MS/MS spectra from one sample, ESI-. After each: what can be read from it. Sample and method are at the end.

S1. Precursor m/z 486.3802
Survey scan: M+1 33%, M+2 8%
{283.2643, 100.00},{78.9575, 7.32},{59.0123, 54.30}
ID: Best ion formula, uncertain: C27H52NO6-. A better scan would help confirm this. Retention time: 2.4 min. Energy setting: 32.5.

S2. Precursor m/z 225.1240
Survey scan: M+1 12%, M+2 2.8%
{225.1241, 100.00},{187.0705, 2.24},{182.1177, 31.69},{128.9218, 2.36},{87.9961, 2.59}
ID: C11H17N2O3-; most likely C11H18N2O3 as [M-H]-. No structure assigned. Class: Diazines. A better scan would help confirm this. Retention time: 2.3 min. Energy setting: 32.5.
Possible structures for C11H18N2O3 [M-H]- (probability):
0.24 pentobarbital, CCCC(C)C1(CC)C(=O)NC(=O)NC1=O
0.18 Amobarbital, CCC1(CCC(C)C)C(=O)N=C(O)NC1=O
0.05 5-ethyl-5-pentan-3-yl-1,3-diazinane-2,4,6-trione, CCC(CC)C1(CC)C(=O)NC(=O)NC1=O
0.05 5-ethyl-5-pentyl-1,3-diazinane-2,4,6-trione, CCCCCC1(CC)C(=O)NC(=O)NC1=O
0.03 5-butyl-5-propyl-1,3-diazinane-2,4,6-trione, CCCCC1(CCC)C(=O)NC(=O)NC1=O
0.45 other

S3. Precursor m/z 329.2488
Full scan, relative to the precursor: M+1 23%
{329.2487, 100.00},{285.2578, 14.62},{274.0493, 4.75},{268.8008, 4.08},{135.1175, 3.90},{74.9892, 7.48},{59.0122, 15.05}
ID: Best ion formula, uncertain: C22H33O2-. Retention time: 2.3 min. Energy setting: 32.5.

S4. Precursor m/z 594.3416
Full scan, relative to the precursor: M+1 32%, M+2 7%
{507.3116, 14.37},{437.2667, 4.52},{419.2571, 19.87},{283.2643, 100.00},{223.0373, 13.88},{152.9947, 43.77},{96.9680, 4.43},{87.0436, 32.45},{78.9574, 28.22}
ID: Main product ions: 437.2667 C21H42O7P-, 419.2571 C21H40O6P-, 283.2643 C18H35O2-, 223.0373 C7H12O6P-. Tentatively the lipid PS 22:0 (C28H54NO10P, [M-H]-). Retention time: 2.4 min. Energy setting: 32.5.

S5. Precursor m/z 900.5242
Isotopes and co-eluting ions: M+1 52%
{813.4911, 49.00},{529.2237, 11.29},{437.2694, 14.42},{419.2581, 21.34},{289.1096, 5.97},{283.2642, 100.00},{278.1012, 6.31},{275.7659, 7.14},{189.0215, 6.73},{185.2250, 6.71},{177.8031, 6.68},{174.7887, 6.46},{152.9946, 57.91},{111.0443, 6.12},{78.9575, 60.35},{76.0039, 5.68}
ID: Peaks explained: 813.4911 C43H74O12P-, 419.2581 C28H35O3-, 283.2642 C18H35O2-. Tentatively the lipid PS 38:5;O2 (C44H76NO12P, [M+CH3COO]-). Retention time: 2.4 min. Energy setting: 32.5.

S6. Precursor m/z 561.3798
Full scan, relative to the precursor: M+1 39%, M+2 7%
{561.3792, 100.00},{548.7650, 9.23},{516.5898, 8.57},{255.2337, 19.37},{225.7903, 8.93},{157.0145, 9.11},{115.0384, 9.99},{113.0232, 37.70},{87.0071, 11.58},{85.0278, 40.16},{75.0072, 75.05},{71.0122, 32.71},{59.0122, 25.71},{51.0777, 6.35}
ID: Main product ions: 255.2337 C16H31O2-, 157.0145 C6H5O5-. C33H53O7-; most likely C33H54O7 as [M-H]-. No structure assigned. Much of the strong signal is not assigned to this ion. Retention time: 2.4 min. Energy setting: 32.5.

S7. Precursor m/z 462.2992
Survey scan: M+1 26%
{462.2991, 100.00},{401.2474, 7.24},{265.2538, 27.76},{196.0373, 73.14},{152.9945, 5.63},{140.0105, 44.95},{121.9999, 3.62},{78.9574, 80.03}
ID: Composition C23H45NO6P-; not identified further. Another ion of the same compound would help confirm this. Retention time: 2.3 min. Energy setting: 32.5.

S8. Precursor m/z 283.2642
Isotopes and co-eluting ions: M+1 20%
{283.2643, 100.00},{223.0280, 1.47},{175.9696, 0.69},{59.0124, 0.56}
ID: Composition C18H35O2-; not identified further. Possibly formed in the source. Retention time: 2.3 min. Energy setting: 32.5.

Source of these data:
Sample origin: Homo sapiens
Mass spectrometer: Thermo Q Exactive Orbitrap
Method: reversed-phase C18, negative mode
Extract: methanol
Material: whole blood
Clinical group: healthy control
Sample metadata: sample source: Whole blood; chromatography: Reversed phase; Phenomenex Kinetex C18 (30 x 2.1mm,1.7um)
Dataset: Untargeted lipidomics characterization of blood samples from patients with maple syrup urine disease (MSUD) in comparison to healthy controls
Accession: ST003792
